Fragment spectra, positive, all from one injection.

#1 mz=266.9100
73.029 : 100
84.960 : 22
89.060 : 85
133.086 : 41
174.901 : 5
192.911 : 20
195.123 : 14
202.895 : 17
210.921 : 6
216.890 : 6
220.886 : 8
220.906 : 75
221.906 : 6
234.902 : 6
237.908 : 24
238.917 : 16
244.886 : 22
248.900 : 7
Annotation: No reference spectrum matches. Formula: undetermined. Neutral losses: CO to 238.917, CH2O2 + H2O to 202.895. RT 7.9 min.

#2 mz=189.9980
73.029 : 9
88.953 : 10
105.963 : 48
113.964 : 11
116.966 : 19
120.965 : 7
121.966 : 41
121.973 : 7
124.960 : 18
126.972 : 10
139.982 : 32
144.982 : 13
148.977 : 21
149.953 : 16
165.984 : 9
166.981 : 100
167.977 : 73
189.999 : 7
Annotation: Likely inorganic or metal-containing ion. Estimated probability 0.80. RT 7.9 min.

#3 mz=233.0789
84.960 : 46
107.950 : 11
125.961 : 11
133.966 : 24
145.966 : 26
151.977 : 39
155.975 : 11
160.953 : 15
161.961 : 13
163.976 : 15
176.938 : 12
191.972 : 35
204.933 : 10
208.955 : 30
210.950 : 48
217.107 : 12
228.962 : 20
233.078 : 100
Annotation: Ion formula C11H14NaO4+; adduct and structure open. Another ion of the same compound would help confirm this. Much of the strong signal is not assigned to this ion. RT 7.9 min.

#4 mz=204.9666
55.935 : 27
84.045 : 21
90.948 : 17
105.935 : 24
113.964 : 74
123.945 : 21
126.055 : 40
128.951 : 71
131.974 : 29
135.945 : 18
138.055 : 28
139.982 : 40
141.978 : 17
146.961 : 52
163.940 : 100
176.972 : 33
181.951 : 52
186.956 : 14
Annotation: Likely inorganic or metal-containing ion. Estimated probability 0.80. RT 7.9 min.

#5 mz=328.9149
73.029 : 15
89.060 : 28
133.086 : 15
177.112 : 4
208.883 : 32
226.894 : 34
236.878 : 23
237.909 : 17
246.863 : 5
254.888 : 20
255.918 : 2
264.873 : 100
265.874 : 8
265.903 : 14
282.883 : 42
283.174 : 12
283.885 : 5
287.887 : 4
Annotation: Likely inorganic or metal-containing ion. Estimated probability 0.80. RT 7.9 min.

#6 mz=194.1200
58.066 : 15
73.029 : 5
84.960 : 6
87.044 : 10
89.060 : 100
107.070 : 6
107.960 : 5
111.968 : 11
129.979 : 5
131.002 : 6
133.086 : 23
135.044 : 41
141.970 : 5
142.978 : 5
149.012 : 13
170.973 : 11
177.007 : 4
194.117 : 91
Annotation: Ion C11H16NO2+, likely [M+H]+ of C11H15NO2; structure open. Estimated probability 0.88. RT 7.9 min.
Annotated peaks: 58.066: C3H8N+ | 73.029: C3H5O2+ | 87.044: C4H7O2+ | 135.044: C8H7O2+ | 194.117: precursor

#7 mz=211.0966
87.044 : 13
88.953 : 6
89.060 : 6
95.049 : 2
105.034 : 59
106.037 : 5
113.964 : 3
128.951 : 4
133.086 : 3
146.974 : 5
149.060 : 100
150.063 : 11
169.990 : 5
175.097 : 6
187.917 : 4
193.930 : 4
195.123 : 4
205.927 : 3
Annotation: [M+H]+ of C11H14O4; a weak lead is 2-(2-Hydroxyethoxy)ethyl benzoate, O=C(OCCOCCO)c1ccccc1 or something close to it. Likely class: Benzene and substituted derivatives. Estimated probability 0.52. RT 8.0 min.
Annotated peaks: 87.044: C4H7O2+ | 89.060: C4H9O2+ | 105.034: C7H5O+ | 149.060: C9H9O2+
Structure candidates for C11H14O4 [M+H]+, most likely first: 2-(2-Hydroxyethoxy)ethyl benzoate, O=C(OCCOCCO)c1ccccc1: 0.44 | other: 0.56

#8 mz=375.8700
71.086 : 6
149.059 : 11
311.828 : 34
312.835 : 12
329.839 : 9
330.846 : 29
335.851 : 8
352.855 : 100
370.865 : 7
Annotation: Likely inorganic or metal-containing ion. Estimated probability 0.80. RT 8.0 min.

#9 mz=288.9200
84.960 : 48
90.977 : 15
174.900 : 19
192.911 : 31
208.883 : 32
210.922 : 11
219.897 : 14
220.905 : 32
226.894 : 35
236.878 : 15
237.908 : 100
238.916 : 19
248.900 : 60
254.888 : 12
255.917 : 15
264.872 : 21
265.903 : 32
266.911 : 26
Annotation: Likely inorganic or metal-containing ion. Estimated probability 0.80. RT 8.0 min.

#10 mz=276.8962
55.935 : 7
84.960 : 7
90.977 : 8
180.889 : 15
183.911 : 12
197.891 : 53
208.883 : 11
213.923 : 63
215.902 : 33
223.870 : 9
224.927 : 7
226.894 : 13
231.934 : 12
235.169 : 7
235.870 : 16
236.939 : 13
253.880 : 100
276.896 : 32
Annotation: Likely inorganic or metal-containing ion. Estimated probability 0.80. RT 8.0 min.

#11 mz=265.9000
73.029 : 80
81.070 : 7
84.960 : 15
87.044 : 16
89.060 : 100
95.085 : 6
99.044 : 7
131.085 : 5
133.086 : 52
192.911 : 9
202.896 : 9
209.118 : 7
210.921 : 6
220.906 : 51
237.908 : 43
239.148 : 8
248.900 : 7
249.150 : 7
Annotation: Likely iron adduct ion: Fe2C4H10O4S+. Estimated probability 0.66. RT 8.0 min.

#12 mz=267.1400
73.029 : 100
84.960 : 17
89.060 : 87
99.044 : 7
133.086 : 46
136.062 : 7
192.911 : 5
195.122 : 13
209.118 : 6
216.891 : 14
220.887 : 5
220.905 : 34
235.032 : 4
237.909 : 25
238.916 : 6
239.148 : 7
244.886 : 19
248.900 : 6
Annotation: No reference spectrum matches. Formula: undetermined. Low-mass fragments fit 89.060 C4H9O2+, 73.029 C3H5O2+. RT 8.0 min.

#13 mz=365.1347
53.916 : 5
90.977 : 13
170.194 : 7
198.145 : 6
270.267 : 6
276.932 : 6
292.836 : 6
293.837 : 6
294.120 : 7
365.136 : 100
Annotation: Tentative composition C20H22NaO5+. Another ion of the same compound would help confirm this. RT 8.0 min.

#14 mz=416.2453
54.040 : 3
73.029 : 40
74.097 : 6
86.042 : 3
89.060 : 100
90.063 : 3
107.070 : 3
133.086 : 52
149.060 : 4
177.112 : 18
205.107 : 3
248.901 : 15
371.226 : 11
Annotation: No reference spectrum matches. Tentative formulas, best first: C21H38NO5S+ (81% of fragment height); C24H34NO5+ (74% of fragment height). Low-mass fragments fit 89.060 C4H9O2+, 74.097 C4H12N+, 73.029 C3H5O2+. RT 8.0 min.

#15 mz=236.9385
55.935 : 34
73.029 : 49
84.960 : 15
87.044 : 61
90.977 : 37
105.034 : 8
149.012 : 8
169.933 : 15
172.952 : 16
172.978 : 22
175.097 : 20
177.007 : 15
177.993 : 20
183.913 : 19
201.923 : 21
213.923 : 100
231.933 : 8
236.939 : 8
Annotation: Likely inorganic or metal-containing ion. Estimated probability 0.80. RT 8.1 min.

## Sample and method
Species: Homo sapiens
Instrument: Q Exactive
Time: day 1
Material: feces
Method: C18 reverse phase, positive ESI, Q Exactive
Extract: ethanol-water (9:1)
